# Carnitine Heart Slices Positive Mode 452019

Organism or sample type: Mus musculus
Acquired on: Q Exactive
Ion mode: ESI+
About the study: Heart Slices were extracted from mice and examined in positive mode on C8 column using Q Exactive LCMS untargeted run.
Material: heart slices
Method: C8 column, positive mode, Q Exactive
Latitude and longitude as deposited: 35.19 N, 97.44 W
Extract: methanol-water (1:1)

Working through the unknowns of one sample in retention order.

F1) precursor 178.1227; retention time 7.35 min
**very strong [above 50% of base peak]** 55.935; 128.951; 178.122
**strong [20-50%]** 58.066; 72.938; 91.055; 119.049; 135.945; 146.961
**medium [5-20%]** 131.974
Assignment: Neutral losses: C3H9N to 119.049. Ion formula probably C11H16NO+. The call may need more than this one scan. Some main peaks are unassigned, so the spectrum may be mixed.

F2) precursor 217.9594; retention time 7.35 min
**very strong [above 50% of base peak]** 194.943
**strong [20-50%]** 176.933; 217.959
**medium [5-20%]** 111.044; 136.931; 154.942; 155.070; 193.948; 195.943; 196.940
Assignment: Reads as inorganic or metal-containing ion.

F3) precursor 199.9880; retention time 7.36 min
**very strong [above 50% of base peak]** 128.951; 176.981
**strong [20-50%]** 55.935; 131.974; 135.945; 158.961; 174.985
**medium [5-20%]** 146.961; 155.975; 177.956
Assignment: Reads as inorganic or metal-containing ion.

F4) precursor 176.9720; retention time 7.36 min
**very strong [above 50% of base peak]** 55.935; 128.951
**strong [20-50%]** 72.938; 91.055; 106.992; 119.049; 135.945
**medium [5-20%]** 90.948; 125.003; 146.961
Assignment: Reads as inorganic or metal-containing ion.

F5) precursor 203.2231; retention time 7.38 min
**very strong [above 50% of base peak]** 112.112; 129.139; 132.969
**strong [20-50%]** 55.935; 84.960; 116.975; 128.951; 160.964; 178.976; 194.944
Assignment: Composition C10H27N4+; not identified further. A better scan would help confirm this. Some main peaks are unassigned, so the spectrum may be mixed.

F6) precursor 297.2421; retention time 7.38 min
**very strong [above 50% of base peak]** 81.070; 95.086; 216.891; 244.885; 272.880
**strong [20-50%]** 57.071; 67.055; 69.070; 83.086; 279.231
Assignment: Assigned ions: 95.086 C7H11+, 81.070 C6H9+, 69.070 C5H9+, 67.055 C5H7+. Composition C18H33O3+; not identified further.

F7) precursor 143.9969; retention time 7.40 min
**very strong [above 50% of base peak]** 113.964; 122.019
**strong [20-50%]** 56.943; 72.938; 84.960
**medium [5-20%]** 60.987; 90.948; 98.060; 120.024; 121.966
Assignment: Reads as inorganic or metal-containing ion. A better scan would help confirm this.

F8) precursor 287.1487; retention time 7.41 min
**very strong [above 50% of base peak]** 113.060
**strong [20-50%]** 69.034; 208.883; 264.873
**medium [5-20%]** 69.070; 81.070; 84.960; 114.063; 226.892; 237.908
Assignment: [M+H]+ of C14H22O6; best candidate, uncertain: C=C(C)C(=O)OCCOCCOCCOC(=O)C(=C)C.
Candidates for C14H22O6 [M+H]+, with the chance of each: C=C(C)C(=O)OCCOCCOCCOC(=O)C(=C)C 0.54; not listed 0.46
